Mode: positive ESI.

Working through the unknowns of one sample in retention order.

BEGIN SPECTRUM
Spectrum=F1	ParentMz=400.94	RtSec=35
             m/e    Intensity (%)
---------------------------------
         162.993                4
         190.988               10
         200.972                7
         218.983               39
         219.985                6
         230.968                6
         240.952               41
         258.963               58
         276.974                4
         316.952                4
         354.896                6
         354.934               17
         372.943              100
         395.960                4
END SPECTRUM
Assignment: Likely inorganic or metal-containing ion.

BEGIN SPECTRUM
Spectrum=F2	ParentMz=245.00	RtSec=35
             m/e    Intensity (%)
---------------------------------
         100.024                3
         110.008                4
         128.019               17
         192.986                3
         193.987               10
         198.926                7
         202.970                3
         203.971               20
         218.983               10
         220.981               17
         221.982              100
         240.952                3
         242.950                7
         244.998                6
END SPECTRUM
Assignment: Likely inorganic or metal-containing ion.

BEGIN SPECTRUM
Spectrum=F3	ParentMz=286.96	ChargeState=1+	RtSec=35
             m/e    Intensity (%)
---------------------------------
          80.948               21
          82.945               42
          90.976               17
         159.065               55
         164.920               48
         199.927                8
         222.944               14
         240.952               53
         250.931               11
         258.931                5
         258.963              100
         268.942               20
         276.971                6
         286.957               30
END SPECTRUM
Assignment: Likely inorganic or metal-containing ion.

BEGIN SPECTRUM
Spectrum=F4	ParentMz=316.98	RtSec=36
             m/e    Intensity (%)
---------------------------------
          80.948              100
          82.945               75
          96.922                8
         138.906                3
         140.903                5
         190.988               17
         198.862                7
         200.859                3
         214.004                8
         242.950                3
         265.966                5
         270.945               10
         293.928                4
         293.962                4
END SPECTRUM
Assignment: Likely inorganic or metal-containing ion.

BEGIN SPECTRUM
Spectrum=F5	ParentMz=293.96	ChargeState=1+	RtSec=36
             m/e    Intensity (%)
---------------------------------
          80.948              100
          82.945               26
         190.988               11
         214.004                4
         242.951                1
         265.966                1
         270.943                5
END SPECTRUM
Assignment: Likely inorganic or metal-containing ion.

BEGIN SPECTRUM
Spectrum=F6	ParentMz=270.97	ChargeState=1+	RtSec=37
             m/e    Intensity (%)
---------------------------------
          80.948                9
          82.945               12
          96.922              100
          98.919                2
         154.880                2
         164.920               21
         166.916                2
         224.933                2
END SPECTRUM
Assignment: Likely inorganic or metal-containing ion.

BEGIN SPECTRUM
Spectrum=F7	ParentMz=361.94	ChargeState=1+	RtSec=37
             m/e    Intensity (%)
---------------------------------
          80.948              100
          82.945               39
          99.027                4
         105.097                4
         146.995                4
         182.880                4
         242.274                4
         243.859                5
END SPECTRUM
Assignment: Likely inorganic or metal-containing ion.

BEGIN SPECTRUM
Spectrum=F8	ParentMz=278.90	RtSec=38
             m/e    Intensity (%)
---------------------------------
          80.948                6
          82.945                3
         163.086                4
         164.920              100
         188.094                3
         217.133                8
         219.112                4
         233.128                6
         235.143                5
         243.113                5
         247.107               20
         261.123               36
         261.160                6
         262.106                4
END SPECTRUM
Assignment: Likely inorganic or metal-containing ion. This scan alone may not settle the call.

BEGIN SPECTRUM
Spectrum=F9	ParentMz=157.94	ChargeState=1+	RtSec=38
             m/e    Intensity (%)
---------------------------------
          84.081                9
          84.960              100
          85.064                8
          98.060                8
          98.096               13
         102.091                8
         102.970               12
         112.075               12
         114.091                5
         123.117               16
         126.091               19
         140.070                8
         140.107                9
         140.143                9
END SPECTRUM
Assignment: No annotation.

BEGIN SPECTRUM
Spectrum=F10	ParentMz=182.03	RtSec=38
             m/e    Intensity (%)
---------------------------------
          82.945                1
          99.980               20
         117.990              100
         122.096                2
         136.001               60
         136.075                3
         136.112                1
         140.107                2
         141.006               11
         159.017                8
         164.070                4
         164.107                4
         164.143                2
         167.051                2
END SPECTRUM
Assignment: Not annotated.

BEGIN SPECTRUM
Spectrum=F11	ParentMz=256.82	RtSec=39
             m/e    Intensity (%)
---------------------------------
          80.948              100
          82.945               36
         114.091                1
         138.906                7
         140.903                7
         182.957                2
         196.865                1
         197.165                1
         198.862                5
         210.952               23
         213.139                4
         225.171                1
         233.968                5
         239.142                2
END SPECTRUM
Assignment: Likely inorganic or metal-containing ion.

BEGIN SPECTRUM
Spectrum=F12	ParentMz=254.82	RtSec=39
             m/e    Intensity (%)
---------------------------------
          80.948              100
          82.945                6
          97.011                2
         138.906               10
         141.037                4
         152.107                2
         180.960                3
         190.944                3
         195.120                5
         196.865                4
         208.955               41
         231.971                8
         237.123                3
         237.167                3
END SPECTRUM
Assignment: Likely inorganic or metal-containing ion.

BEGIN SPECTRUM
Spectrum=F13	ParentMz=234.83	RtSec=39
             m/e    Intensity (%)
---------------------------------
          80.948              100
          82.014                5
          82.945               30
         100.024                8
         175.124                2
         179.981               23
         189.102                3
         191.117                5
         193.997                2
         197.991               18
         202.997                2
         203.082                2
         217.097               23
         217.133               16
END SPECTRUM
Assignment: Likely inorganic or metal-containing ion. This scan alone may not settle the call.

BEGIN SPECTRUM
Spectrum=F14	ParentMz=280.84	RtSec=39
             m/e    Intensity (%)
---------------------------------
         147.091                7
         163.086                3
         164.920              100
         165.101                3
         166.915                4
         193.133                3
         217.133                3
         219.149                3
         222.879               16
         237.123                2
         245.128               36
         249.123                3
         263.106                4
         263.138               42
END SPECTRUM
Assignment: Likely inorganic or metal-containing ion.

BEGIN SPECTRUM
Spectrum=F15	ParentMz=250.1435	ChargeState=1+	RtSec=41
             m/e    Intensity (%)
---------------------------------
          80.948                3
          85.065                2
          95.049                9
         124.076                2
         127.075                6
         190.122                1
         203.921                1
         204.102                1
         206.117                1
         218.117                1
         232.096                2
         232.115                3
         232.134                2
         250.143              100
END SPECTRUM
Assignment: Fragments with one fitting formula: 127.075 C7H11O2+, 124.076 C7H10NO+, 95.049 C6H7O+, 85.065 C5H9O+.

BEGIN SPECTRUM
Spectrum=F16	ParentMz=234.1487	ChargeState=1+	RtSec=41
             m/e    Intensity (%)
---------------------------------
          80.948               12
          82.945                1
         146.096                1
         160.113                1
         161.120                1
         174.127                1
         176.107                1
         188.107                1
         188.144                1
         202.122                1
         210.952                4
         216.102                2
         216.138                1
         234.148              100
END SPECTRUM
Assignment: Fragments with one fitting formula: 174.127 C12H16N+, 146.096 C10H12N+.

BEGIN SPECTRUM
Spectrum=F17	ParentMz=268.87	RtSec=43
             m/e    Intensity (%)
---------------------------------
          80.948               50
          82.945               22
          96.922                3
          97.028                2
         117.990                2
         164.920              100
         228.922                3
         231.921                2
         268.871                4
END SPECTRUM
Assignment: Likely inorganic or metal-containing ion.

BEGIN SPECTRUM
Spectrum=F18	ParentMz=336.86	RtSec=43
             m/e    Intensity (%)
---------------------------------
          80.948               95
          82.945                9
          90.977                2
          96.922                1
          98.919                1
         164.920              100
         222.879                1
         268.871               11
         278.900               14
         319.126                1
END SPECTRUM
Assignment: Likely inorganic or metal-containing ion.

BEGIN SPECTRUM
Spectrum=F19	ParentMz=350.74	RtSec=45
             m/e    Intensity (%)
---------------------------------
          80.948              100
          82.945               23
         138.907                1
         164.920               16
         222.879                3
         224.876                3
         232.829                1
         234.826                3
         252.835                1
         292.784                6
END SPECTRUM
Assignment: Likely inorganic or metal-containing ion.

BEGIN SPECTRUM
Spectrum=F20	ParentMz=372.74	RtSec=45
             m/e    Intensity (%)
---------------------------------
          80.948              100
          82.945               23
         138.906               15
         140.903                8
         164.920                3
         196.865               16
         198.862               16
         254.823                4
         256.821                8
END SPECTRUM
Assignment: Likely inorganic or metal-containing ion.

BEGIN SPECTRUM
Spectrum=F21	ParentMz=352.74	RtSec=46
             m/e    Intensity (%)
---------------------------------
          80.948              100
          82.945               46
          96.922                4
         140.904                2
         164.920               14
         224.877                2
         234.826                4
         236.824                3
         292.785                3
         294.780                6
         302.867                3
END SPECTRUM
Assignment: Likely inorganic or metal-containing ion.

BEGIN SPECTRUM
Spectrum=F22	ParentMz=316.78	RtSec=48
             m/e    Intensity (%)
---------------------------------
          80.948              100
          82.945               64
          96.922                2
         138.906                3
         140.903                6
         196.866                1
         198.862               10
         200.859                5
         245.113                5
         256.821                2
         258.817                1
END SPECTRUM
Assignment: Likely inorganic or metal-containing ion.

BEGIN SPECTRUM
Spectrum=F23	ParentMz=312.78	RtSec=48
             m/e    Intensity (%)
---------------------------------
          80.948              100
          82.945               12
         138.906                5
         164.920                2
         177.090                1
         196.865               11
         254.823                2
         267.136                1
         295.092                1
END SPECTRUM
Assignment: Likely inorganic or metal-containing ion.

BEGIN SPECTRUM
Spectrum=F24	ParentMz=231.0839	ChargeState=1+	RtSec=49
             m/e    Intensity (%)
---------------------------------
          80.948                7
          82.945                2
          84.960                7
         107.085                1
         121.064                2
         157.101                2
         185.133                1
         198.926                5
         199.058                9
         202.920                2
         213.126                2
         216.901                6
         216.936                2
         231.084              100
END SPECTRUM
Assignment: Fragments with one fitting formula: 157.101 C12H13+, 121.064 C8H9O+, 107.085 C8H11+.

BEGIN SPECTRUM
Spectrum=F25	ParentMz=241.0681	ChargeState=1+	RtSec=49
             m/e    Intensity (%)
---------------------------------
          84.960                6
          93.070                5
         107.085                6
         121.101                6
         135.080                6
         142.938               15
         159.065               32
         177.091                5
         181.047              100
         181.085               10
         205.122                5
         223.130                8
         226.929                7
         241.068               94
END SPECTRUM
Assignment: Fragments with one fitting formula: 159.065 C7H11O4+.

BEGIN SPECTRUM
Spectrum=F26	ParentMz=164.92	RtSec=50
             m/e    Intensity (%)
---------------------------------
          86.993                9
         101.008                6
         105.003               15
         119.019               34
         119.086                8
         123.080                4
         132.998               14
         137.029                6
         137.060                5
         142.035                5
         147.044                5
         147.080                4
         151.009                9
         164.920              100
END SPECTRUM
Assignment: Unassigned.

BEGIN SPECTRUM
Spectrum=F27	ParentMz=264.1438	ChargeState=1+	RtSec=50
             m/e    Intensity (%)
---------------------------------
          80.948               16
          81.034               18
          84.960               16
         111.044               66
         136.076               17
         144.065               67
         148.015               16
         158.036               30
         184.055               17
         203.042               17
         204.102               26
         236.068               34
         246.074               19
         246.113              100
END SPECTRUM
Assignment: Likely inorganic or metal-containing ion. This scan alone may not settle the call.

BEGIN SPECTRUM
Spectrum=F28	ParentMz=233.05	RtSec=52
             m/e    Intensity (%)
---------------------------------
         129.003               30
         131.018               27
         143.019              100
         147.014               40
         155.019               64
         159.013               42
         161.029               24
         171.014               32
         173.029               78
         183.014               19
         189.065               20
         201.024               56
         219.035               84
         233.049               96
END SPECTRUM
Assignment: Not annotated.

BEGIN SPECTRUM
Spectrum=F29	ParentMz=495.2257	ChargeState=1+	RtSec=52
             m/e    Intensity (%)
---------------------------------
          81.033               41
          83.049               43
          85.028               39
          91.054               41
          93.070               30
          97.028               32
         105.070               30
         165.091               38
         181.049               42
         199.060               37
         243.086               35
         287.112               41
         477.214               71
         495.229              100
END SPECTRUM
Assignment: Fragments with one fitting formula: 165.091 C10H13O2+, 105.070 C8H9+, 97.028 C5H5O2+, 93.070 C7H9+, 91.054 C7H7+, 85.028 C4H5O2+, 83.049 C5H7O+, 81.033 C5H5O+.
